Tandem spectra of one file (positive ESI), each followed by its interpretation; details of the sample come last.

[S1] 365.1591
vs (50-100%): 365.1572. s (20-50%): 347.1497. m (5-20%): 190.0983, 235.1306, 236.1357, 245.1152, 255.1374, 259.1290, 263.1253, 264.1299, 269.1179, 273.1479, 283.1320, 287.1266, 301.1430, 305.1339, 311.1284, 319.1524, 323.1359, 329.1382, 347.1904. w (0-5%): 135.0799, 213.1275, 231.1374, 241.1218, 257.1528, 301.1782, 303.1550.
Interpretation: Ion formula C19H25O7+; adduct and structure open. Retention time: 309 s.

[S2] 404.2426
vs (50-100%): 404.2407 [C23H34NO5+ (precursor)]. s (20-50%): 344.2209 [C21H30NO3+ loss of C2H4O2]. w (0-5%): 232.1326, 340.1553, 345.2227, 358.1696, 368.1510, 368.1856, 386.1559, 386.2018, 386.2604.
Interpretation: Tentative composition C23H34NO5+. Confidence 0.68. Retention time: 311 s.

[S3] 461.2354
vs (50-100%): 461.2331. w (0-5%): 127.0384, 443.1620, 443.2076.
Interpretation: Ion formula C20H38NaO10+; adduct and structure open. This ion alone may not settle the call. Retention time: 311 s.

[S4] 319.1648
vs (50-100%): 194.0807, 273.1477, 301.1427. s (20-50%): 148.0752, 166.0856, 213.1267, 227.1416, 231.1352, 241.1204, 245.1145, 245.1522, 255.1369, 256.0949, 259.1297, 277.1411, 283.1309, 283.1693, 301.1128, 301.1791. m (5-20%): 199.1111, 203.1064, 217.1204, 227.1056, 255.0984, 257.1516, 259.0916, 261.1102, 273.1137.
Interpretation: Tentative composition C17H23N2O4+. Retention time: 311 s.

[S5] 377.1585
vs (50-100%): 377.1563 [C20H25O7+ (precursor)]. m (5-20%): 285.1481 [C18H21O3+ loss of C2H4O4], 313.1429 [C19H21O4+ loss of CH2O2 + H2O], 313.1791, 331.1543, 341.1392, 341.1713, 359.1477 [C20H23O6+ loss of H2O], 359.1866. w (0-5%): 163.0750 [C10H11O2+], 207.0892, 239.1430 [C17H19O+ loss of C3H6O6], 243.1392, 255.1376 [C17H19O2+ loss of C3H6O5], 257.1148, 257.1525 [C17H21O2+ loss of C3H4O5], 267.1361 [C18H19O2+ loss of C2H6O5], 269.1530 [C18H21O2+ loss of C2H4O5], 271.1314 [C17H19O3+ loss of C3H6O4], 289.1423 [C17H21O4+ loss of C3H4O3], 295.1303, 299.1273 [C18H19O4+ loss of C2H6O3], 299.1632 [C19H23O3+ loss of CH2O4], 303.1602, 315.1576 [C19H23O4+ loss of CH2O3], 317.1384, 333.1693 [C19H25O5+ loss of CO2], 345.1371.
Interpretation: Ion C20H25O7+, likely [M+H]+ of C20H24O7; structure open. Confidence 0.78. Retention time: 314 s.

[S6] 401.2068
vs (50-100%): 234.1118 [C13H16NO3+ loss of C9H13NO2], 401.2044 [C22H29N2O5+ (precursor)]. m (5-20%): 135.0800 [C9H11O+], 173.0957 [C12H13O+]. w (0-5%): 74.0597 [C3H8NO+], 147.0800, 161.0953 [C11H13O+], 191.1065, 208.1321, 267.1377, 295.1328, 295.1685, 309.1485, 313.1438, 313.1804, 323.1277, 323.1638, 327.1577, 337.1428, 337.1786, 341.1447, 341.1750, 355.1544, 355.1898, 357.1693, 365.1736, 383.1457, 383.1901.
Interpretation: Ion C22H29N2O5+, likely [M+H]+ of C22H28N2O5; structure open. This scan alone may not settle the call. Confidence 0.82. Retention time: 316 s.
Structure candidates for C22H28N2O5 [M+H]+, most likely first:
  0.16 CC(Cc1ccc(OCC2CNC(=O)O2)cc1)NCC(O)COc1ccccc1 (in silico)
  0.84 not listed

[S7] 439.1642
vs (50-100%): 207.0909 [C14H11N2+]. m (5-20%): 192.0802 [C14H10N+], 235.0969 [C14H11N4+], 375.1349. w (0-5%): 124.0757, 151.0857, 169.0515, 178.0774, 187.0626, 205.0736, 253.1072, 258.1026, 322.1334, 333.0907, 339.1597, 357.1701, 377.1255, 378.1354, 379.1885, 385.1732, 393.1429, 393.2027.
Interpretation: [M+H]+ of C22H23ClN6O2; a weak lead is CC(O)CCc1nc(Cl)c(CO)n1Cc1ccc(-c2ccccc2-c2nn[nH]n2)cc1 or something close to it. Confidence 0.52. Retention time: 316 s.
Structure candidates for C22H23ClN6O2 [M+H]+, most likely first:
  0.41 CC(O)CCc1nc(Cl)c(CO)n1Cc1ccc(-c2ccccc2-c2nn[nH]n2)cc1
  0.06 CCCC(O)c1nc(Cl)c(CO)n1Cc1ccc(-c2ccccc2-c2nn[nH]n2)cc1
  0.53 not listed

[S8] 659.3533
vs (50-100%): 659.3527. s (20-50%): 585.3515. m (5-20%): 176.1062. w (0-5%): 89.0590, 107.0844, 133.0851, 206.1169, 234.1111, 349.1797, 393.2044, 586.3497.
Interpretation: Neutral losses: C2H2O3 to 585.3515. Small ions: 133.0851 C6H13O3+, 89.0590 C4H9O2+. Retention time: 317 s.

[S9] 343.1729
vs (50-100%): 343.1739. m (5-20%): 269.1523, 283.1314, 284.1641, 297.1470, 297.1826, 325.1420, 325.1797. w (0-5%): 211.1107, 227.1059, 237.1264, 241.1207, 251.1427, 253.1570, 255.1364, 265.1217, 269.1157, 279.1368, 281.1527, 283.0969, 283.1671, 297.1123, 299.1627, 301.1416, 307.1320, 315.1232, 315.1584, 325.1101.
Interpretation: Reads as calcium adduct ion (CaC15H31N2O2S+). Confidence 0.63. Retention time: 318 s.

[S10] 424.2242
vs (50-100%): 406.2136 [C23H33ClNO3+ loss of H2O]. s (20-50%): 234.1480 [C14H20NO2+ loss of C9H15ClO2], 424.2215 [C23H35ClNO4+ (precursor)]. m (5-20%): 152.0700 [C8H10NO2+], 388.2047. w (0-5%): 125.0594, 126.0546, 127.0303, 135.1165, 159.1171, 166.0856, 188.1428, 216.1369, 232.1324, 252.1588, 264.1943, 343.1528, 352.2271, 361.1616, 370.2347, 371.1461, 376.2008, 389.1580.
Interpretation: Ion C23H35ClNO4+, likely [M+H]+ of C23H34ClNO4; structure open. Confidence 0.89. Retention time: 318 s.

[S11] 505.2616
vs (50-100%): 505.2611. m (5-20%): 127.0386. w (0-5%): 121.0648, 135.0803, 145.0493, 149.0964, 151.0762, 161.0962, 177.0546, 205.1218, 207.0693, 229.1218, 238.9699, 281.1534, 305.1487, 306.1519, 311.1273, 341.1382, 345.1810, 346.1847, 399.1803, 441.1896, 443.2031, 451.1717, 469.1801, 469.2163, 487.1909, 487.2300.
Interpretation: Tentative composition C22H42NaO11+. This ion alone may not settle the call. Retention time: 319 s.

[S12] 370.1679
vs (50-100%): 84.0438 [C4H6NO+], 128.0523 [C6H10NS+]. s (20-50%): 127.0748 [C7H11O2+], 370.1676 [C18H28NO5S+ (precursor)]. m (5-20%): 67.0537 [C5H7+], 94.0645 [C6H8N+], 109.0643 [C7H9O+], 118.0315 [C4H8NOS+], 184.0783 [C9H14NOS+ loss of C9H14O4], 254.1207 [C13H20NO2S+ loss of C5H8O3], 310.1458 [C16H24NO3S+ loss of C2H4O2]. w (0-5%): 75.0258, 81.0694, 85.0641, 107.0850, 111.0261, 112.0750, 116.0160, 126.0906, 129.0558, 143.0525, 147.1163, 150.0908 [C9H12NO+], 167.0514 [C9H11OS+], 220.1321 [C13H18NO2+ loss of C5H10O3S], 282.1219, 324.1693, 330.2413.
Interpretation: Ion C18H28NO5S+, likely [M+H]+ of C18H27NO5S; structure open. Confidence 0.84. Retention time: 321 s.

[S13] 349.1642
vs (50-100%): 285.1479 [C18H21O3+ loss of CH2O2 + H2O], 303.1581 [C18H23O4+ loss of CH2O2], 313.1430 [C19H21O4+ loss of 2 H2O], 331.1543. s (20-50%): 215.1060 [C14H15O2+ loss of C5H10O4], 229.1216 [C15H17O2+ loss of C4H8O4], 243.1373 [C16H19O2+ loss of C3H6O4], 257.1524 [C17H21O2+ loss of C2H4O4], 261.1463, 271.1302, 285.1842, 289.1432 [C17H21O4+ loss of C2H4O2], 313.1783, 331.1186, 331.1904. m (5-20%): 147.0796 [C10H11O+], 161.0948 [C11H13O+ loss of C8H12O5], 177.0901 [C11H13O2+ loss of C8H12O4], 203.1053 [C13H15O2+ loss of C6H10O4], 217.1224 [C14H17O2+ loss of C5H8O4], 257.1153 [C16H17O3+ loss of C3H8O3], 259.1682 [C17H23O2+ loss of C2H2O4], 261.1106 [C15H17O4+ loss of C4H8O2], 267.1386, 275.1235, 285.1133, 287.1618, 303.1243.
Interpretation: Ion C19H25O6+, likely [M+H]+ of C19H24O6; structure open. Confidence 0.94. Retention time: 325 s.

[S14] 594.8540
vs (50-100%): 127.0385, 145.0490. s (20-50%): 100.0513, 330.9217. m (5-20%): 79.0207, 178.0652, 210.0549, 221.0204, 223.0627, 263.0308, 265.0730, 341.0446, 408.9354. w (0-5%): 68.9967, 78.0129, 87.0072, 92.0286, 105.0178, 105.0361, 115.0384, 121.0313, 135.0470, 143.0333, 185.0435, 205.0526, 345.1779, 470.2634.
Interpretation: Small ions: 145.0490 C6H9O4+, 127.0385 C6H7O3+. Retention time: 326 s.

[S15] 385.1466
vs (50-100%): 385.1442 [C16H26NaO9+ (precursor)]. s (20-50%): 195.0622 [C8H12NaO4+ loss of C8H14O5], 213.0727 [C8H14NaO5+ loss of C8H12O4], 281.0986 [C12H18NaO6+ loss of C4H8O3], 299.1092 [C12H20NaO7+ loss of C4H6O2]. m (5-20%): 321.1848. w (0-5%): 67.9145, 80.1010, 88.8679, 119.0275, 127.0363, 145.1472, 157.1799, 185.0213, 185.8812, 267.0151, 320.1824, 321.1491, 325.1443, 325.1790, 339.1596, 339.1940, 357.1814, 367.1536, 367.1898.
Interpretation: [M+Na]+ of C16H26O9, probably CC(O)CC(=O)OC(C)CC(=O)OC(C)CC(=O)OC(C)CC(=O)O. Likely class: Carboxylic acids and derivatives. Confidence 0.78. Retention time: 326 s.
Structure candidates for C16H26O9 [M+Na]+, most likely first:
  0.78 CC(O)CC(=O)OC(C)CC(=O)OC(C)CC(=O)OC(C)CC(=O)O
  0.22 not listed

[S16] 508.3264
vs (50-100%): 490.3145 [C28H44NO6+ loss of H2O], 508.3253 [C28H46NO7+ (precursor)]. s (20-50%): 491.3177. m (5-20%): 110.0958 [C7H12N+], 434.3248 [C26H44NO4+ loss of C2H2O3], 472.3039 [C28H42NO5+ loss of 2 H2O]. w (0-5%): 111.0992, 416.3142, 435.3283, 462.3205, 473.3067, 492.3208.
Interpretation: Ion C28H46NO7+, likely [M+H]+ of C28H45NO7; structure open. Confidence 0.82. Retention time: 327 s.

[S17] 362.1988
vs (50-100%): 298.2003 [C16H28NO4+ loss of CH4OS]. s (20-50%): 299.2036. m (5-20%): 110.0595 [C6H8NO+], 118.0494 [C4H8NO3+], 192.0683 [C7H14NO3S+ loss of C10H18O2], 210.0787 [C7H16NO4S+ loss of C10H16O], 280.1895 [C16H26NO3+ loss of CH6O2S], 344.1873 [C17H30NO4S+ loss of H2O]. w (0-5%): 100.0389, 127.0369, 128.0701, 146.0808, 170.1539, 193.0719, 211.0822, 281.1939, 345.1304, 345.1670, 345.1900.
Interpretation: Tentative composition C17H32NO5S+. This scan alone may not settle the call. Confidence 0.79. Retention time: 328 s.

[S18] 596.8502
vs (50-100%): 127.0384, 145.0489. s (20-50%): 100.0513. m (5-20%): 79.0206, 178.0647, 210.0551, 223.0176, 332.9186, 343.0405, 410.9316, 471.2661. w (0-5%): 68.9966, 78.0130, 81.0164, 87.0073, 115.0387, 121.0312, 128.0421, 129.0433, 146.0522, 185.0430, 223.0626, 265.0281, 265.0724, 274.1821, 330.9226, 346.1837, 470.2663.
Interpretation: Small ions: 145.0489 C6H9O4+, 127.0384 C6H7O3+. Retention time: 329 s.

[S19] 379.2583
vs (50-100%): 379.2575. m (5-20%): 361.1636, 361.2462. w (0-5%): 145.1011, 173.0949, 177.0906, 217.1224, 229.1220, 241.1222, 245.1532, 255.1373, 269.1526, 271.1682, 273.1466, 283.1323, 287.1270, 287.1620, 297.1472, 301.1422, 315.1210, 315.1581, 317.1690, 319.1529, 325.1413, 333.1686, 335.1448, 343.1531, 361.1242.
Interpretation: Neutral losses: H2O to 361.2462. Small ions: 173.0949 C12H13O+, 145.1011 C11H13+. Retention time: 330 s.

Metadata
Source given for the study: environmental samples
Instrument: LTQ Orbitrap Elite
Preparation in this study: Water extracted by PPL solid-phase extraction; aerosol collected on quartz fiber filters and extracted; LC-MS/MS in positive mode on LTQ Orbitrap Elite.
This injection: method: LC-MS/MS positive mode, LTQ Orbitrap Elite; latitude and longitude as deposited: 32.54 N, 117.13 W; material: seawater or river water; setting: surf zone; extract: PPL solid-phase extraction; site: Border Field
Dataset: IB2020 Ocean-Air transport Non-targted MS/MS pos mode (partial)
MassIVE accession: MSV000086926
